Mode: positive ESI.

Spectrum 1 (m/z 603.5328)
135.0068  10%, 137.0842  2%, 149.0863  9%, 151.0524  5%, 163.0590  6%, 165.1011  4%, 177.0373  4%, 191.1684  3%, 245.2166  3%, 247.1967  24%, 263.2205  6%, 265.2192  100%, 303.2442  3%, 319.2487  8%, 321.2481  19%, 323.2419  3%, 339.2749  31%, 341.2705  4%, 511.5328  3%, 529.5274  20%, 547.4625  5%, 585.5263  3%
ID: The ion is C39H71O4+. A better scan would help confirm this. Some main peaks are unassigned, so the spectrum may be mixed. It comes off at 28.1 min.

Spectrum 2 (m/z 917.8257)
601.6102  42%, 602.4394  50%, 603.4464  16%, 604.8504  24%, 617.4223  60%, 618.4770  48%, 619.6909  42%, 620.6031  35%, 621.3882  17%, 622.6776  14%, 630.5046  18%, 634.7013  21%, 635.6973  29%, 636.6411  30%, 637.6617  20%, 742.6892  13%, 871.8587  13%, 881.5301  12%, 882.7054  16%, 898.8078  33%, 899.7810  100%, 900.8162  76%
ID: Tentative composition C57H109N2O6+. A better scan would help confirm this. Some main peaks are unassigned, so the spectrum may be mixed. It comes off at 28.1 min.

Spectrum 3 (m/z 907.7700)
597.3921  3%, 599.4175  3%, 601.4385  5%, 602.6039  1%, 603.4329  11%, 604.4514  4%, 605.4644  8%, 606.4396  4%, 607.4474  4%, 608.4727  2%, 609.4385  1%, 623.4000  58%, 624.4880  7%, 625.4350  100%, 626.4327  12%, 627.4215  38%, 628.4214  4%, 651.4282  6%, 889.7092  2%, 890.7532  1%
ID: The ion is C57H104NaO6+. A better scan would help confirm this. Some main peaks are unassigned, so the spectrum may be mixed. It comes off at 28.1 min.

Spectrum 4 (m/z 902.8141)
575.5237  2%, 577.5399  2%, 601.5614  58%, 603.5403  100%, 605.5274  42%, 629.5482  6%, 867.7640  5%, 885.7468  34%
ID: The ion is C57H108NO6+. It comes off at 28.2 min.

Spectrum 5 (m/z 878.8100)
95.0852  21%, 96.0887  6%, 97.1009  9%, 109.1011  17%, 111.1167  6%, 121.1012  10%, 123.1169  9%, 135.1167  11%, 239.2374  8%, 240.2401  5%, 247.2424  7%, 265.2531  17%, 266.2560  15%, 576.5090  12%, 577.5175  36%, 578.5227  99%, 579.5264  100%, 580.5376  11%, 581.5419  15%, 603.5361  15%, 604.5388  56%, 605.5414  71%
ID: Tentative composition C55H106NO6+. What was isolated is the M+2 isotope of that ion. It comes off at 28.2 min.

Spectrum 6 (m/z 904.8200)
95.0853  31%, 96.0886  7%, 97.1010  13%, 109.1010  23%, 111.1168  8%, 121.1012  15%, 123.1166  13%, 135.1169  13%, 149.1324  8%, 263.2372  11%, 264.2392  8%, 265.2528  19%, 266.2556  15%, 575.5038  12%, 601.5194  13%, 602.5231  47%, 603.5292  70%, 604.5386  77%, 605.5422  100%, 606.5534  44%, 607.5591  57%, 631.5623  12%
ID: The ion is C57H108NO6+. What was isolated is the M+2 isotope of that ion. It comes off at 28.2 min.

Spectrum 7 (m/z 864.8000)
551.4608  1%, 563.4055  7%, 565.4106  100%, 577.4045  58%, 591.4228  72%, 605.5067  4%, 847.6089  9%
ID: Tentative composition C54H106NO6+. Some main peaks are unassigned, so the spectrum may be mixed. It comes off at 28.2 min.

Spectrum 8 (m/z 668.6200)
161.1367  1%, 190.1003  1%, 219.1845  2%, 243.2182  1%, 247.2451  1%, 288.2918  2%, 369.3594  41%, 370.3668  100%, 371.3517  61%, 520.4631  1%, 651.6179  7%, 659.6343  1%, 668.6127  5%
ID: Tentative composition C41H82NO5+. A better scan would help confirm this. Confidence 0.73. It comes off at 28.3 min.
Peaks: 370.3668 C23H48NO2+; 371.3517 C23H47O3+; 668.6127 C41H82NO5+ precursor

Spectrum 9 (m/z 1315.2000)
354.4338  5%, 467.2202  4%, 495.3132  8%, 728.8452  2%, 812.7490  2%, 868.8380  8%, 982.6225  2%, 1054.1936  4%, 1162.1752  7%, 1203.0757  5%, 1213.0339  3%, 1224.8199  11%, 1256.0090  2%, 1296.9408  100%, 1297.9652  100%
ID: The ion is C90H156NO4+. Another ion of the same compound would help confirm this. Some main peaks are unassigned, so the spectrum may be mixed. It comes off at 28.3 min.

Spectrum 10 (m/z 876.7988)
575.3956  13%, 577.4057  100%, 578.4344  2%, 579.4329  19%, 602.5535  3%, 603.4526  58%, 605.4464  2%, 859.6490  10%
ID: The ion is C55H106NO6+. A better scan would help confirm this. Some main peaks are unassigned, so the spectrum may be mixed. It comes off at 28.3 min.

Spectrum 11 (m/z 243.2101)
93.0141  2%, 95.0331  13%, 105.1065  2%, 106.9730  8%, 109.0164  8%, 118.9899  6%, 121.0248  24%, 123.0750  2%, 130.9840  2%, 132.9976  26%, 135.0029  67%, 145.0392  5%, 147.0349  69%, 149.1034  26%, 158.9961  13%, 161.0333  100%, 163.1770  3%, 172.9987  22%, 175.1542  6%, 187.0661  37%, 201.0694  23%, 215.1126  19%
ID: The ion is C18H27+. A better scan would help confirm this. Some main peaks are unassigned, so the spectrum may be mixed. It comes off at 28.4 min.

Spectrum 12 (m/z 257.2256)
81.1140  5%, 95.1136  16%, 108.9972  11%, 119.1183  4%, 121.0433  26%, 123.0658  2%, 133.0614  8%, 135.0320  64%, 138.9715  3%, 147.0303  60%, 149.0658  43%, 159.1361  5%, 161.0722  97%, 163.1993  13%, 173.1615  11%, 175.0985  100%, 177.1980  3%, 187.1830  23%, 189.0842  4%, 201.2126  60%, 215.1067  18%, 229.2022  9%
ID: The ion is C19H29+. A better scan would help confirm this. Some main peaks are unassigned, so the spectrum may be mixed. It comes off at 28.4 min.

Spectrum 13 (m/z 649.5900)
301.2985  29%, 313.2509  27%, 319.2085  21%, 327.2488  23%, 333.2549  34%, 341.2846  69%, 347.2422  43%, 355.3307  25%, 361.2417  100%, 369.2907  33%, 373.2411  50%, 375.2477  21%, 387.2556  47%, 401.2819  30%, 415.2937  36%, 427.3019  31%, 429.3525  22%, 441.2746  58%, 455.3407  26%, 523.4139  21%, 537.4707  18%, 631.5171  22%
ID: Tentative composition C45H77O2+. A better scan would help confirm this. Some main peaks are unassigned, so the spectrum may be mixed. It comes off at 28.4 min.

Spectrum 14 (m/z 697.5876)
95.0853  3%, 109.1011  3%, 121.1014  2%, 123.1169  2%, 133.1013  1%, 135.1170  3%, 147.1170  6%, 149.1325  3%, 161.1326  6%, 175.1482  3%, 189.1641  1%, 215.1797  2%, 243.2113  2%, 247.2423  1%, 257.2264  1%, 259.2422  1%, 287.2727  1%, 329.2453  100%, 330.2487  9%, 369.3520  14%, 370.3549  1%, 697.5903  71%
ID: Ion C47H78NaO2+, likely [M+Na]+ of C47H78O2; structure open. Class: Steroids and steroid derivatives. Confidence 0.95. It comes off at 28.5 min.
Peaks: 147.1170 C11H15+; 161.1326 C12H17+; 329.2453 C20H34NaO2+; 369.3520 C27H45+; 697.5903 C47H78NaO2+ precursor

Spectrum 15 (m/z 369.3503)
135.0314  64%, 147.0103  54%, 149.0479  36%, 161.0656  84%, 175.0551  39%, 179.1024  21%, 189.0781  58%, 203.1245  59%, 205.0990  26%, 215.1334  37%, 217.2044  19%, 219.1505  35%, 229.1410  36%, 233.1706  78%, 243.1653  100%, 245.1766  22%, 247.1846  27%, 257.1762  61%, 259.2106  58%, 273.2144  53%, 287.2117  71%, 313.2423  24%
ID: The ion is C27H45+. A better scan would help confirm this. Some main peaks are unassigned, so the spectrum may be mixed. It comes off at 28.5 min.

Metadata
Organism or sample type: Homo sapiens
Instrument: LTQ Velos ETD
Sample metadata: method: LC-MS/MS lipidomics, positive mode; clinical group: undiagnosed disease network participant (proband or relative); material: blood plasma
Data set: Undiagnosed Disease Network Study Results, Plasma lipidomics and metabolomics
